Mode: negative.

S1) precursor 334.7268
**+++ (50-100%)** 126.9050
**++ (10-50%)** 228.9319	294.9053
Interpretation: Reads as inorganic or metal-containing ion. It comes off at 6.9 min.

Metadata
Organism or sample type: Asparagopsis taxiformis
Instrument: Bruker timsTOF
Preparation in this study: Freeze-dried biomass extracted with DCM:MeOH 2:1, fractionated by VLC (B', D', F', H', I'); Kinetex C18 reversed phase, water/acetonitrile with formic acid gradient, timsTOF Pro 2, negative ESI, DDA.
Material: gametophyte thalli
Time: Fall
Sampling year: 2022
Run details: sample source: sample; fractiontype: F'
Title: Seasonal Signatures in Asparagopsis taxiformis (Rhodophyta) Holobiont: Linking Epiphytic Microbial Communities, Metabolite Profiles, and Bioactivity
